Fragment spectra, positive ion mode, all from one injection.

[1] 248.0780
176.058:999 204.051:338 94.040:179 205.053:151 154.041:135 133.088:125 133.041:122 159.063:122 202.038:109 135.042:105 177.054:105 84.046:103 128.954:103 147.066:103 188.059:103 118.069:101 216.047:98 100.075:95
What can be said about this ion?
Ion formula probably C10H10N5O3+. RT = 172 s.
Peaks: 94.040 C4H4N3+ | 133.041 C7H5N2O+ | 147.066 C7H7N4+ | 204.051 C8H6N5O2+ (loss of C2H4O)

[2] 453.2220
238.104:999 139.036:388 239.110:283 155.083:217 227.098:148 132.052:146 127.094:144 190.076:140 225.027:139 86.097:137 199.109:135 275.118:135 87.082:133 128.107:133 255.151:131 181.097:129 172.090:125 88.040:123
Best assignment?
Low-mass fragments fit 88.040 C3H6NO2+, 86.097 C5H12N+. RT = 180 s

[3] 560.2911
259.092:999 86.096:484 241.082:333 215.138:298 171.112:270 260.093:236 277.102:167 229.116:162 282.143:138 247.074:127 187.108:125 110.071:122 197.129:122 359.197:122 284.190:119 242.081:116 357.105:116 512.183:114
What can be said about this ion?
Low-mass fragments fit 86.096 C5H12N+. Often a marker: 86.096 (leucine or isoleucine immonium); isomers are possible. RT = 191 s

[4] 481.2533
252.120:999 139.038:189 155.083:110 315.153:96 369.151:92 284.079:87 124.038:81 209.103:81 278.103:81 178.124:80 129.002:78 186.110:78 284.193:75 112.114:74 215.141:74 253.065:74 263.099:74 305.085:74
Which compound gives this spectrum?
Unknown. RT = 200 s

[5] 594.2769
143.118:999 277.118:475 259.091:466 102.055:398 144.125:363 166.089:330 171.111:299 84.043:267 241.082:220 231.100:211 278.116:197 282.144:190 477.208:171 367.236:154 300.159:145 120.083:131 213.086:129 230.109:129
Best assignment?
Low-mass fragments fit 102.055 C4H8NO2+. RT = 211 s

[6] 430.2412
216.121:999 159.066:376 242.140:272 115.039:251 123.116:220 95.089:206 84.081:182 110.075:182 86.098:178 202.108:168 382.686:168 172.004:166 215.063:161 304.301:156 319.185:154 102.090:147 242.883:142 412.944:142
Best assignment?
Low-mass fragments fit 115.039 C5H7O3+, 84.081 C5H10N+. Often a marker: 84.081 (lysine or pipecolate immonium); isomers are possible. RT = 224 s

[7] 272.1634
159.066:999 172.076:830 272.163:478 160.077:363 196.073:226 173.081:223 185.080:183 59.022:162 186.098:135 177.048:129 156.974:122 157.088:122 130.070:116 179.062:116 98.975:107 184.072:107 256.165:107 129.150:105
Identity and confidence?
Likely formula C17H21NO2 ([M+H]+, ion C17H22NO2+). RT = 289 s

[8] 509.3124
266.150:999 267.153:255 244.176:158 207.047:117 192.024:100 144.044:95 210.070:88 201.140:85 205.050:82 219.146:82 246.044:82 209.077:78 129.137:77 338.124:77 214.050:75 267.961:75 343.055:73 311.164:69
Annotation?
Ion formula probably C32H42N2NaO2+. A better scan would help confirm this. RT = 325 s.
Peaks: 144.044 C9H6NO+ | 201.140 C13H17N2+ | 219.146 C11H20N2NaO+ | 266.150 C16H21NNaO+

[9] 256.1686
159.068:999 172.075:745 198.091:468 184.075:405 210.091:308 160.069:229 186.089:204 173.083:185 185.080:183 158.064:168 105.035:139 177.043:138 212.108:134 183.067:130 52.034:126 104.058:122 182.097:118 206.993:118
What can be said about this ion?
Tentative formulas, best first: C17H22NO+ 0.79. If right, neutral C17H21NO, [M+H]+. Assuming C17H22NO+: fragments: 212.108 C14H14NO+, 198.091 C13H12NO+, 184.075 C12H10NO+, 182.097 C13H12N+, 172.075 C11H10NO+. RT = 341 s

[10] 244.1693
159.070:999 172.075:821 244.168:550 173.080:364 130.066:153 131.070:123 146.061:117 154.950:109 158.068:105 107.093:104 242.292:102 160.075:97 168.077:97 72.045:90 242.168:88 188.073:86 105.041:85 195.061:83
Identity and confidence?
Likely formula C16H21NO ([M+H]+, ion C16H22NO+). Much of the strong signal is not assigned to this ion. RT = 343 s

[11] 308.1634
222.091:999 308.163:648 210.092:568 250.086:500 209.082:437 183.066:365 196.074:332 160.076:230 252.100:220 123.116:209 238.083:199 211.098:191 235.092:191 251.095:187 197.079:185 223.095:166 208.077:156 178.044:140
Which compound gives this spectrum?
Likely formula C20H21NO2 ([M+H]+, ion C20H22NO2+). A better scan would help confirm this. RT = 373 s.
Peaks: 123.116 C9H15+ | 160.076 C10H10NO+ | 196.074 C13H10NO+ | 208.077 C14H10NO+ | 210.092 C14H12NO+ (loss of C6H10O) | 222.091 C15H12NO+ (loss of C5H10O) | 250.086 C16H12NO2+ (loss of C4H10) | 252.100 C16H14NO2+ (loss of C4H8) | 308.163 C20H22NO2+ (precursor)
Ranked candidates for C20H21NO2 [M+H]+: 5-butyl-2-(4-methoxyphenyl)-1H-indole-3-carbaldehyde, CCCCc1ccc2[nH]c(-c3ccc(OC)cc3)c(C=O)c2c1: 0.10 | 5-butan-2-yl-2-(4-methoxyphenyl)-1H-indole-3-carbaldehyde, CCC(C)c1ccc2[nH]c(-c3ccc(OC)cc3)c(C=O)c2c1: 0.03 | other: 0.87

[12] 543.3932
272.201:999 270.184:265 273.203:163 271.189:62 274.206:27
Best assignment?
Ion formula probably C36H51N2O2+. RT = 376 s.
Peaks: 270.184 C18H24NO+ | 272.201 C18H26NO+

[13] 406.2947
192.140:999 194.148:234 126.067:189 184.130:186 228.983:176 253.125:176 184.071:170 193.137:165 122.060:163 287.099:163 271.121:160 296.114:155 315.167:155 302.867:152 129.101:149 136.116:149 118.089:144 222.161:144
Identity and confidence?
Ion formula probably C24H40NO4+. Much of the strong signal is not assigned to this ion. RT = 387 s

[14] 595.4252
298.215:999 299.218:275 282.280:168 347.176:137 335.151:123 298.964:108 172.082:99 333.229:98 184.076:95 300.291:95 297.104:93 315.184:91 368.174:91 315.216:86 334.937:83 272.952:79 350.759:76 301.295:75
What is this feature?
Ion formula probably C40H55N2O2+. A better scan would help confirm this. RT = 395 s.
Peaks: 184.076 C12H10NO+ | 282.280 C18H36NO+ | 297.104 C20H13N2O+ | 298.215 C20H28NO+ | 300.291 C18H38NO2+ | 315.184 C22H23N2+ | 347.176 C22H23N2O2+

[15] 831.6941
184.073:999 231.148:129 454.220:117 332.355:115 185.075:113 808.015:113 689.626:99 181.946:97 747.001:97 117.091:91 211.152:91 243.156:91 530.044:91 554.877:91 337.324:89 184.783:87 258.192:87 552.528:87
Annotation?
Likely the lipid SM 42:1;O3 (C47H95N2O7P, [M+H]+). RT = 397 s.
Peaks: 117.091 C6H13O2+ | 184.073 C5H15NO4P+ | 231.148 C14H19N2O+ | 337.324 C21H41N2O+

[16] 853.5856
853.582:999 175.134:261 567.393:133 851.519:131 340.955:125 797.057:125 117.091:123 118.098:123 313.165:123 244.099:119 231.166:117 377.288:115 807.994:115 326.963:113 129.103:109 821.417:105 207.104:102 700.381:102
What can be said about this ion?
Low-mass fragments fit 129.103 C6H13N2O+, 118.098 C4H12N3O+. RT = 405 s

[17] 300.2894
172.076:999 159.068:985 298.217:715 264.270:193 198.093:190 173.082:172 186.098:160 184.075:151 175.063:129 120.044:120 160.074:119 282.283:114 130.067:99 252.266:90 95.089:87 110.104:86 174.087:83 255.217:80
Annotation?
Ion formula probably C18H38NO2+. Much of the strong signal is not assigned to this ion. RT = 407 s

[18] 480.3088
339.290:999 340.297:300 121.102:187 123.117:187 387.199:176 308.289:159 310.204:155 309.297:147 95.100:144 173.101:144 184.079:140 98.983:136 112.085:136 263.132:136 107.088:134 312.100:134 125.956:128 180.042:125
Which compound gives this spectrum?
Composition C23H47NO7P+; not identified further. RT = 410 s

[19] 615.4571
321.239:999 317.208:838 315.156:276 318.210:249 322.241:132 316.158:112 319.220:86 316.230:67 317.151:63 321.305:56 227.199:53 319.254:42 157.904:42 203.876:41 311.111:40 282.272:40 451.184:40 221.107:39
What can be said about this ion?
Ion formula probably C36H64NaO6+. RT = 430 s.
Peaks: 227.199 C14H27O2+ | 315.156 C17H24NaO4+ | 317.208 C18H30NaO3+ | 321.239 C18H34NaO3+

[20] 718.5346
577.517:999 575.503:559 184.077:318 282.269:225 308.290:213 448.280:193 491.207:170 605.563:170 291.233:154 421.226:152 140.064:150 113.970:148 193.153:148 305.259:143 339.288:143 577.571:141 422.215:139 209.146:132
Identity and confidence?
Ion formula probably C39H77NO8P+. RT = 433 s

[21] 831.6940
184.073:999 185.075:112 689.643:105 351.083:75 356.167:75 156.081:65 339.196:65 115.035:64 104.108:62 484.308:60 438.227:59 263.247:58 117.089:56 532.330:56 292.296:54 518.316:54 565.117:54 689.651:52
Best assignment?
Ion formula probably C47H96N2O7P+. RT = 434 s.
Peaks: 104.108 C5H14NO+ | 156.081 C11H10N+ | 184.073 C5H15NO4P+ | 263.247 C17H31N2+

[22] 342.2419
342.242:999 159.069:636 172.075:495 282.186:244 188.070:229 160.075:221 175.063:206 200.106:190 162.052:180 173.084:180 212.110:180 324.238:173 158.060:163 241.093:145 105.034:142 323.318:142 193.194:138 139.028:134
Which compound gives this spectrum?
Composition C22H32NO2+; not identified further. RT = 436 s

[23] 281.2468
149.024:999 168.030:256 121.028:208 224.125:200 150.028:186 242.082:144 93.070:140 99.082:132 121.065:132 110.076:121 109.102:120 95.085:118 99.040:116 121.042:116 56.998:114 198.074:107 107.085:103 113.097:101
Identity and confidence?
Low-mass fragments fit 113.097 C7H13O+, 109.102 C8H13+, 99.082 C6H11O+, 95.085 C7H11+, 93.070 C7H9+, 56.998 C2HO2+. RT = 438 s

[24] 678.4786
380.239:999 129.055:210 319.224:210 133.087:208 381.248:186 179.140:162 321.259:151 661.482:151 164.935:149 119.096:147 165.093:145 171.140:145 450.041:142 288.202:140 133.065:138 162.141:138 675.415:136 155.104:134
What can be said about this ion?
Ion formula probably C35H68NO11+. RT = 440 s.
Peaks: 129.055 C6H9O3+ | 133.065 C9H9O+ | 133.087 C6H13O3+ | 319.224 C20H31O3+ | 321.259 C24H33+ | 381.248 C18H37O8+
Ranked candidates for C35H64O11 [M+NH4]+: CCCCCCCCCc1ccc(OCCOCCOCCOCCOCCOCCOCCOCCOCCOCCO)cc1: 0.14 | other: 0.86

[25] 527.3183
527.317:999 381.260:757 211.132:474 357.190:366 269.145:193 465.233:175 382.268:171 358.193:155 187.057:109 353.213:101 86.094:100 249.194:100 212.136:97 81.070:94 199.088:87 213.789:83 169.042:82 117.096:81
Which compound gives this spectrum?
Precursor loses C6H10O4 to 381.260. Low-mass fragments fit 81.070 C6H9+. RT = 441 s

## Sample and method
Organism listed for the study: Homo sapiens
Mass spectrometer: maXis
Preparation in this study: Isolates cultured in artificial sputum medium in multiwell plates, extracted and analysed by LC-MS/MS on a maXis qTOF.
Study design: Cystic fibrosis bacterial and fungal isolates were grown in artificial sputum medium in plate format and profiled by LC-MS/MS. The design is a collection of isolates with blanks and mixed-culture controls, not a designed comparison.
Material: culture
Medium: artificial sputum medium
Title: CF Strains ASM Media
MassIVE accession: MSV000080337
